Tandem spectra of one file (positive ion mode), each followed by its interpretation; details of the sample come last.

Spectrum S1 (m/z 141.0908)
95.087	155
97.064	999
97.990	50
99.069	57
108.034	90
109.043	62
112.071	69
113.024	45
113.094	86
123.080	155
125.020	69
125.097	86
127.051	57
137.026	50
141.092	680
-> Mass differences fit H2O to 123.080. Ranked ion formulas (unconfirmed): C8H13O2+, score 0.70. Under C8H13O2+: peaks explained: 123.080 C8H11O+, 97.064 C6H9O+. It comes off at 0.9 min.

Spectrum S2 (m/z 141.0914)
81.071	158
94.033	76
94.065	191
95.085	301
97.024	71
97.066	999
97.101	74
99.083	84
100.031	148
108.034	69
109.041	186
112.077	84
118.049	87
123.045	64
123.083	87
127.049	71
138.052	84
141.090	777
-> Tentative composition C8H13O2+. It comes off at 1.0 min.

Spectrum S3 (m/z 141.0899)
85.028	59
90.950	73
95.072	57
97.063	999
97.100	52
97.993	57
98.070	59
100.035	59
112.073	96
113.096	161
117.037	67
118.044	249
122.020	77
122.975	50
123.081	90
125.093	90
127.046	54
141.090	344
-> Small ions: 123.081 C8H11O+, 113.096 C7H13O+, 98.070 C4H8N3+, 97.100 C7H13+, 85.028 C4H5O2+. It comes off at 1.0 min.

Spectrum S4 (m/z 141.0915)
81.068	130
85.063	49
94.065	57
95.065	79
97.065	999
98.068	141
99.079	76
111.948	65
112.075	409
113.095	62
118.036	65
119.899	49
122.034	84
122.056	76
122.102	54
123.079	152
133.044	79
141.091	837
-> Composition C8H13O2+; not identified further. This scan alone may not settle the call. (p = 0.97). It comes off at 1.0 min.
Peak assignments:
- 97.065 = C6H9O+ (C2H4O lost)
- 99.079 = C6H11O+ (C2H2O lost)
- 113.095 = C7H13O+ (CO lost)
- 123.079 = C8H11O+ (H2O lost)
- 141.091 = precursor

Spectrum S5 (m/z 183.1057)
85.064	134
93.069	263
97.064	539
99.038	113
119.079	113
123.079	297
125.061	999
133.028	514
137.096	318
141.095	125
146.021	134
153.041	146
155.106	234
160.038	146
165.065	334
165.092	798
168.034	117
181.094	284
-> Mass differences fit C2H2O to 141.095. It comes off at 1.2 min.

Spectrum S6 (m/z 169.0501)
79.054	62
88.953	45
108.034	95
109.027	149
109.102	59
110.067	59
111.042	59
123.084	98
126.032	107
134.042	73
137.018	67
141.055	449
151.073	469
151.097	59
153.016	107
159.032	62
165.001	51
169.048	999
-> Composition C8H9O4+; not identified further. This scan alone may not settle the call. It comes off at 1.3 min.

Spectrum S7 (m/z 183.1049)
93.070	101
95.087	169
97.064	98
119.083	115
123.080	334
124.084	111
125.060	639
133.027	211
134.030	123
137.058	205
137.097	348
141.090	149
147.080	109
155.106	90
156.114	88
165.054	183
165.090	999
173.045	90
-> Unknown. It comes off at 1.3 min.

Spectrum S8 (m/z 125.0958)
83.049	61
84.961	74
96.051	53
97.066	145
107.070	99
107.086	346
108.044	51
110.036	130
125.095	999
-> Composition C8H13O+; not identified further. This scan alone may not settle the call. It comes off at 0.8 min.

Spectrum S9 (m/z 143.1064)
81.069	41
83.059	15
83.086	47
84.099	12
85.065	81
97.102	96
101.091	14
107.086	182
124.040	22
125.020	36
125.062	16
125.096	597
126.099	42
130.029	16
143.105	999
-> Ion C8H15O2+, likely [M+H]+ of C8H14O2; structure open. This scan alone may not settle the call. (p = 0.83). It comes off at 0.8 min.
Peak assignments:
- 81.069 = C6H9+ (C2H6O2 lost)
- 85.065 = C5H9O+ (C3H6O lost)
- 107.086 = C8H11+ (2 H2O lost)
- 125.096 = C8H13O+ (H2O lost)
- 143.105 = precursor
Candidates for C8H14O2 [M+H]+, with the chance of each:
- CCCC1CCCC(=O)O1: 28%
- gamma-Octanolactone, CCCCC1CCC(=O)O1: 9%
- 4-butyloxolan-2-one, CCCCC1COC(=O)C1: 6%
- not listed: 57%

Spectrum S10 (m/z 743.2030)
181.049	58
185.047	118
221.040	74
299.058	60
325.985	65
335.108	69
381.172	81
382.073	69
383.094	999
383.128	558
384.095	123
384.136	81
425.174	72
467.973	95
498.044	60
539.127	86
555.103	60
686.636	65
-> Tentative composition C30H40NaO20+. This scan alone may not settle the call. (p = 0.79). It comes off at 1.0 min.
Peak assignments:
- 181.049 = C9H9O4+
- 299.058 = C7H16NaO11+
- 335.108 = C15H20NaO7+
- 381.172 = C14H30NaO10+
- 383.128 = C16H24NaO9+
- 425.174 = C28H25O4+

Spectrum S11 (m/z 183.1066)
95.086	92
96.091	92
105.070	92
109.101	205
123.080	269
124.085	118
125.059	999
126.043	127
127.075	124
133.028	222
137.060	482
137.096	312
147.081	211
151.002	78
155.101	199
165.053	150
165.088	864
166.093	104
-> Small ions: 109.101 C8H13+. It comes off at 1.3 min.

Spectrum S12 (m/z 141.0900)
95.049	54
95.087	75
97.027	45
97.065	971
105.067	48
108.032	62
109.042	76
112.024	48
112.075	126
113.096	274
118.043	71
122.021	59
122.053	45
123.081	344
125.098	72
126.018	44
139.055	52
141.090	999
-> Small ions: 113.096 C7H13O+, 97.065 C6H9O+, 95.049 C6H7O+. It comes off at 1.0 min.

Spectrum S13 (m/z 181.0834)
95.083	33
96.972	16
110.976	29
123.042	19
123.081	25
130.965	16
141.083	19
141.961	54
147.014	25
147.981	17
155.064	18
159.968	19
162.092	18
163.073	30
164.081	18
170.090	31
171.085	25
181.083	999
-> Tentative composition C8H14NaO3+. This scan alone may not settle the call. It comes off at 0.9 min.

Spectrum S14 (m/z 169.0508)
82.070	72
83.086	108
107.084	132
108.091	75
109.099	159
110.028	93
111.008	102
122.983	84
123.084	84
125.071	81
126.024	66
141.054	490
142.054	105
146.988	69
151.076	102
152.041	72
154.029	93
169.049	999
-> Mass differences fit CO to 141.054. Small ions: 141.054 C7H9O3+. It comes off at 1.3 min.

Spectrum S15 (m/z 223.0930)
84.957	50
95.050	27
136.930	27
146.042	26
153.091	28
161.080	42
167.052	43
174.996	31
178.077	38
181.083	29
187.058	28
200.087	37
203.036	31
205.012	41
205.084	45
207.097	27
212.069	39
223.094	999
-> Tentative composition C10H16NaO4+. This scan alone may not settle the call. It comes off at 1.1 min.
